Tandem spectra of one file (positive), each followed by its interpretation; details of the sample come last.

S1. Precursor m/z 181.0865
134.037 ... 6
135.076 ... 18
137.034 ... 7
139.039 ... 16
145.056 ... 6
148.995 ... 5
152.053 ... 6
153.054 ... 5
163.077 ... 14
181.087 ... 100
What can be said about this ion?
Ion C10H13O3+, likely [M+H]+ of C10H12O3; structure open. RT = 3.4 min

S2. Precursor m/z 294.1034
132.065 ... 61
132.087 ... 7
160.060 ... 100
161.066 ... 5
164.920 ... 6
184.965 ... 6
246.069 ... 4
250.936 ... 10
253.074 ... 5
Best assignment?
[M+H]+ of C10H16N2O8; best candidate, uncertain: EDTA, O=C(O)CN(CCN(CC(=O)O)CC(=O)O)CC(=O)O. The selected precursor is its M+1 isotope peak. RT = 1.1 min

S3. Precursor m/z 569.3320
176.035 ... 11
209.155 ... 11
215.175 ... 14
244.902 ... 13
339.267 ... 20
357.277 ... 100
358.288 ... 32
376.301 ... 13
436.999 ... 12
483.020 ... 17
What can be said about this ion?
Tentatively CC(CCC(=O)O)C1CCC2C3C(O)CC4CC(OC5OC(C(=O)O)C(O)C(O)C5O)CCC4(C)C3CCC12C or a related isomer (C30H48O10, [M+H]+). Likely class: Steroids and steroid derivatives. RT = 3.7 min.
Fragment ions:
209.155 C13H21O2+
339.267 C24H35O+
357.277 C24H37O2+

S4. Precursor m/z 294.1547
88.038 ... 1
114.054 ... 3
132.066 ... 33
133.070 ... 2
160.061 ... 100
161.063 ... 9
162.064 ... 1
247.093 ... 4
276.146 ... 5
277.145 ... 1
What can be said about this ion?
Ion C12H24NO7+, likely [M+H]+ of C12H23NO7; structure open. Likely class: Carboxylic acids and derivatives. RT = 0.4 min.
Fragment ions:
132.066 C5H10NO3+
160.061 C6H10NO4+
276.146 C12H22NO6+

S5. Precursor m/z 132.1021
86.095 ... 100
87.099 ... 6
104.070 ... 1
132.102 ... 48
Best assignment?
Ion C6H14NO2+, likely [M+H]+ of C6H13NO2; structure open. Likely class: Carboxylic acids and derivatives. RT = 0.4 min.
Fragment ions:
86.095 C5H12N+
132.102 C6H14NO2+ precursor
Candidates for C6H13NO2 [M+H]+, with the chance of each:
0.27 Isoleucine, CCC(C)C(N)C(=O)O
0.05 Leucine, CC(C)CC(N)C(=O)O
0.68 other

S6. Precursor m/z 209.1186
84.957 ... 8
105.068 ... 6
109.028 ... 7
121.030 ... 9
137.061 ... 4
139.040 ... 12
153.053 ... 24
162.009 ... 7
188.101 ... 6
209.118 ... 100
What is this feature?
Ion C12H17O3+, likely [M+H]+ of C12H16O3; structure open. This scan alone may not settle the call. RT = 3.8 min.
Fragment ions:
105.068 C8H9+
109.028 C6H5O2+
137.061 C8H9O2+
139.040 C7H7O3+
153.053 C8H9O3+
209.118 C12H17O3+ precursor

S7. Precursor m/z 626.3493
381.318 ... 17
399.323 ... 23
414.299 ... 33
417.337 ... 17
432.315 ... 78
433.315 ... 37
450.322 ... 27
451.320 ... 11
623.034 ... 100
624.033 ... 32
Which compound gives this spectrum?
Ion C32H52NO11+, likely [M+H]+ of C32H51NO11; structure open. Likely class: Steroids and steroid derivatives. RT = 3.5 min.
Fragment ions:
381.318 C27H41O+
399.323 C27H43O2+
414.299 C26H40NO3+
417.337 C27H45O3+
432.315 C26H42NO4+
450.322 C26H44NO5+
451.320 C30H43O3+
Candidates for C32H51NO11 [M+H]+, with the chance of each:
0.24 Glycochenodeoxycholic acid 3-glucuronide, CC(CCC(=O)NCC(=O)O)C1CCC2C3C(O)CC4CC(OC5OC(C(=O)O)C(O)C(O)C5O)CCC4(C)C3CCC12C
0.05 CC(CCC(=O)NCC(=O)O)C1CCC2C3CCC4CC(OC5OC(C(=O)O)C(O)C(O)C5O)CCC4(C)C3CC(O)C12C (in silico)
0.71 other

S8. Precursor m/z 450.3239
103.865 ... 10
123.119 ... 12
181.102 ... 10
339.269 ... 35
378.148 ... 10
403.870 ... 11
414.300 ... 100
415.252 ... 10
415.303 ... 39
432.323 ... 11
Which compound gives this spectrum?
Ion C26H44NO5+, likely [M+H]+ of C26H43NO5; structure open. Likely class: Steroids and steroid derivatives. RT = 3.8 min.
Fragment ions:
181.102 C14H13+
339.269 C24H35O+
414.300 C26H40NO3+
Candidates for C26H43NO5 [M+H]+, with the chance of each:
0.30 glycodeoxycholic acid, CC(CCC(=O)NCC(=O)O)C1CCC2C3CCC4CC(O)CCC4(C)C3CC(O)C12C
0.04 Glycohyodeoxycholic acid, CC(CCC(=O)NCC(=O)O)C1CCC2C3CC(O)C4CC(O)CCC4(C)C3CCC12C
0.66 other

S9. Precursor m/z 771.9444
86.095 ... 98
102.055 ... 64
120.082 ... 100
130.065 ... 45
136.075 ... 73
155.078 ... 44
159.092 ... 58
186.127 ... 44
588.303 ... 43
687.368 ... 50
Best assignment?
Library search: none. No confident formula. Fragments with one fitting formula: 102.055 C4H8NO2+, 86.095 C5H12N+. RT = 3.2 min

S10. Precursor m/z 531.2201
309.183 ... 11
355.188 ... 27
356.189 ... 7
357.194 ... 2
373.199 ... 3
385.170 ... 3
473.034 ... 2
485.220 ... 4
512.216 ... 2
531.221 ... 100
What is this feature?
Ion formula probably C26H36NaO10+. RT = 3.8 min.
Fragment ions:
355.188 C20H28NaO4+
485.220 C25H34NaO8+
531.221 C26H36NaO10+ precursor

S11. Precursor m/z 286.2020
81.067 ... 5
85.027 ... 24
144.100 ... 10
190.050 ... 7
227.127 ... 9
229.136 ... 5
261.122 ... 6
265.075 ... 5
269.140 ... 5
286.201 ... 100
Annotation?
Ion formula C15H28NO4+; adduct and structure open. RT = 2.9 min

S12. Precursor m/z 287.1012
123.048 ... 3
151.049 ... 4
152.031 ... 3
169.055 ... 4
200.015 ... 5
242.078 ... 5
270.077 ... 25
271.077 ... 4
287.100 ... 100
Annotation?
Ion formula C13H16N2NaO4+; adduct and structure open. This scan alone may not settle the call. RT = 2.2 min

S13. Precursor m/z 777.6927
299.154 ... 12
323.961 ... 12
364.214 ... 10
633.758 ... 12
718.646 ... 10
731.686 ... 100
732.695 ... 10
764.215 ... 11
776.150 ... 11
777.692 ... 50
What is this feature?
Ion formula probably C47H94NaO6+. This scan alone may not settle the call. RT = 3.4 min.
Fragment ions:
731.686 C46H92NaO4+
777.692 C47H94NaO6+ precursor

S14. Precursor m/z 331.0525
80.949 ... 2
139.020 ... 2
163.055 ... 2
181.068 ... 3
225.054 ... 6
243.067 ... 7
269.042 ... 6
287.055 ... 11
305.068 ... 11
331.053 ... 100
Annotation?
Ion formula probably C10H16KN2O8+. Another ion of the same compound would help confirm this. RT = 0.3 min

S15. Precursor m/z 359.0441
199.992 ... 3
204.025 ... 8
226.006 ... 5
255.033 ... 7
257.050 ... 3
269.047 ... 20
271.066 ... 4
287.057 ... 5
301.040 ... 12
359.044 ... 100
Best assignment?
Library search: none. Formula candidates: C15H11N4O5S+, score 0.15. RT = 0.2 min

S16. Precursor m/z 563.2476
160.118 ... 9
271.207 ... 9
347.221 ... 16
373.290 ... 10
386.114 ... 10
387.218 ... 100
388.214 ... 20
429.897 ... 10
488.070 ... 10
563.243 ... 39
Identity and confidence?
Ion formula probably C27H40NaO11+. This scan alone may not settle the call. RT = 3.5 min.
Fragment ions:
271.207 C19H27O+
563.243 C27H40NaO11+ precursor

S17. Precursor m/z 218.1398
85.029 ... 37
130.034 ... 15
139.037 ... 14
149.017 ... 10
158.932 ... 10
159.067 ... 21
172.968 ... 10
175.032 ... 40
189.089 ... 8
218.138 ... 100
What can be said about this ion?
Ion formula C10H20NO4+; adduct and structure open. This scan alone may not settle the call. RT = 0.5 min

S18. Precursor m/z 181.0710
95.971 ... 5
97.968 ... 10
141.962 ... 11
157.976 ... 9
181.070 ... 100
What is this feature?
Ion formula C7H9N4O2+; adduct and structure open. This scan alone may not settle the call. RT = 1.8 min

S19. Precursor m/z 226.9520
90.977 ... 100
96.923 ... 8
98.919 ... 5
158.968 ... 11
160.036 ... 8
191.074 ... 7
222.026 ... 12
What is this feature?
Reads as salt cluster ion (C3HO4F3Na3+). This scan alone may not settle the call. RT = 0.2 min

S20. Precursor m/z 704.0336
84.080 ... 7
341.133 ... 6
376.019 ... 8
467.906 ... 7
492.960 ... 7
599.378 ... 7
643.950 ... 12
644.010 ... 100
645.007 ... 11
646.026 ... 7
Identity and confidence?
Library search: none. No confident formula. Precursor loses C2H4O2 to 644.010. Fragments with one fitting formula: 84.080 C5H10N+. RT = 1.8 min

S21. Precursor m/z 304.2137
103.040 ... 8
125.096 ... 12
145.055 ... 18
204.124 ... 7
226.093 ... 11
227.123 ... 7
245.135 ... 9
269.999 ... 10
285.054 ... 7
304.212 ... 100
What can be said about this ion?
Ion formula C15H30NO5+; adduct and structure open. This scan alone may not settle the call. RT = 2.6 min

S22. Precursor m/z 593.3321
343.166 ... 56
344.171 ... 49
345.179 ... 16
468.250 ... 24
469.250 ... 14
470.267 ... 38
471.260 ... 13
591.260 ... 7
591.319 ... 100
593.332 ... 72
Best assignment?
Ion formula probably C33H45N4O6+. Likely class: Tetrapyrroles and derivatives. RT = 3.1 min.
Candidates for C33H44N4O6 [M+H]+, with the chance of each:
0.46 Urobilinogen, CCC1=C(C)C(Cc2[nH]c(Cc3[nH]c(CC4NC(=O)C(C)=C4CC)c(C)c3CCC(=O)O)c(CCC(=O)O)c2C)NC1=O
0.54 other

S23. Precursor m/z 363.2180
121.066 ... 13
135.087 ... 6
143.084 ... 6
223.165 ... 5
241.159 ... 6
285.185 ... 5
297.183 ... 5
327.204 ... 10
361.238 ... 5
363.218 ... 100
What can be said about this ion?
Tentatively Hydrocortisone, CC12CCC(=O)C=C1CCC1C2C(O)CC2(C)C1CCC2(O)C(=O)CO or a related isomer (C21H30O5, [M+H]+). RT = 3.1 min

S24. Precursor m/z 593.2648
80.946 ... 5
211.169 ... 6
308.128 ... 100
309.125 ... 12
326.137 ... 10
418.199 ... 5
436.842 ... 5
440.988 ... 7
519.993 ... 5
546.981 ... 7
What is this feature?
Ion formula C34H38N2NaO6+; adduct and structure open. This scan alone may not settle the call. RT = 3.9 min

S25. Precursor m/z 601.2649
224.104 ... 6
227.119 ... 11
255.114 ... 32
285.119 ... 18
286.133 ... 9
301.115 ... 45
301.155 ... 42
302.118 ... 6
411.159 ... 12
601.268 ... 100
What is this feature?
Ion formula probably C33H37N4O7+. RT = 2.9 min.
Fragment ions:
224.104 C10H14N3O3+
227.119 C14H15N2O+
285.119 C11H17N4O5+
286.133 C19H16N3+
301.155 C17H21N2O3+
601.268 C33H37N4O7+ precursor

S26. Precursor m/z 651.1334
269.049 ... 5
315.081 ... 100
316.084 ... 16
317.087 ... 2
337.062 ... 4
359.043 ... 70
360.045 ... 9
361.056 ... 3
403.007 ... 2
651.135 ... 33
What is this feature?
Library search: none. Formula candidates: C30H28NaO15+, score 0.10. RT = 0.3 min

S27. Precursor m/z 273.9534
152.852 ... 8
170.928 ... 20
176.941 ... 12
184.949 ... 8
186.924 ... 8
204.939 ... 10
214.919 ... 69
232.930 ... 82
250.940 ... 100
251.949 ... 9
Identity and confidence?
Likely inorganic or metal-containing ion. RT = 0.2 min

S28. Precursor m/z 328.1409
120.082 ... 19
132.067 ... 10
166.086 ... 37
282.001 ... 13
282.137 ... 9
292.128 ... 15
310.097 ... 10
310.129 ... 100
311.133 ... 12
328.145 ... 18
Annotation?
Ion C15H22NO7+, likely [M+H]+ of C15H21NO7; structure open. This scan alone may not settle the call. RT = 0.7 min.
Fragment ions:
120.082 C8H10N+
132.067 C5H10NO3+
166.086 C9H12NO2+
282.137 C14H20NO5+
310.129 C15H20NO6+

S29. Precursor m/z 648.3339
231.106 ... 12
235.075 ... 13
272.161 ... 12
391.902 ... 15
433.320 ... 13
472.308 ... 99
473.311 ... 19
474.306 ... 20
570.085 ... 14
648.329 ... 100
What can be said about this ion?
Ion formula probably C32H51NNaO11+. This scan alone may not settle the call. RT = 3.5 min.
Candidates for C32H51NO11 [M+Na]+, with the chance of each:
0.06 CC(CCC(=O)NCC(=O)O)C1CCC2C3CCC4CC(OC5OC(C(=O)O)C(O)C(O)C5O)CCC4(C)C3CC(O)C12C (in silico)
0.04 Glycochenodeoxycholic acid 3-glucuronide, CC(CCC(=O)NCC(=O)O)C1CCC2C3C(O)CC4CC(OC5OC(C(=O)O)C(O)C(O)C5O)CCC4(C)C3CCC12C
0.90 other

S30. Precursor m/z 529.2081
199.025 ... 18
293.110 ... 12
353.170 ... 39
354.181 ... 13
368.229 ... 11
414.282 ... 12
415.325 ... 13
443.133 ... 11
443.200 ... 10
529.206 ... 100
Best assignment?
Ion formula probably C26H34NaO10+. This scan alone may not settle the call. RT = 3.6 min

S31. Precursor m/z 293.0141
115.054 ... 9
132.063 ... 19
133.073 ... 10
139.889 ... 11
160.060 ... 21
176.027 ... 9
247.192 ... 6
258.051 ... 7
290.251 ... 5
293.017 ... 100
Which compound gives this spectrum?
[M+Na]+ of C9H10N4O2S2, probably sulfamethizole, Cc1nnc(NS(=O)(=O)c2ccc(N)cc2)s1. Likely class: Benzene and substituted derivatives. Another ion of the same compound would help confirm this. RT = 2.5 min

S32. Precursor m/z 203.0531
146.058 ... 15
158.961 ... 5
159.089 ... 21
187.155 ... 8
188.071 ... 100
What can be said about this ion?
Ion formula probably C7H8N4NaO2+. Another ion of the same compound would help confirm this. Some main peaks are unassigned, so the spectrum may be mixed. RT = 1.5 min

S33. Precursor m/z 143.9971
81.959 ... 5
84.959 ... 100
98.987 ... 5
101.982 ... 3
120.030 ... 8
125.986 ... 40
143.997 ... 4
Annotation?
Likely inorganic or metal-containing ion. RT = 0.2 min

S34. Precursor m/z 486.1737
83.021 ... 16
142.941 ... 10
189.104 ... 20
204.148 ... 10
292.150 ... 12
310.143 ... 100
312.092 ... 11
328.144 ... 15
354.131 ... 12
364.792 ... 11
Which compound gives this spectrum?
Ion C23H29NNaO9+, likely [M+Na]+ of C23H29NO9; structure open. Likely class: Organooxygen compounds. Another ion of the same compound would help confirm this. RT = 3.0 min.
Fragment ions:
292.150 C14H23NNaO4+
354.131 C18H21NNaO5+

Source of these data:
Organism or sample type: Homo sapiens
Mass spectrometer: maXis
Preparation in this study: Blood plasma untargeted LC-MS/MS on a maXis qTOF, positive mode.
Sample metadata: time: 000 min after dosing; method: LC-MS/MS positive mode maXis; treatment: probe drugs (omeprazole, dextromethorphan, caffeine, midazolam); clinical group: after antibiotics; material: blood plasma
Title: INN - Drug Metabolism Blood
Tags: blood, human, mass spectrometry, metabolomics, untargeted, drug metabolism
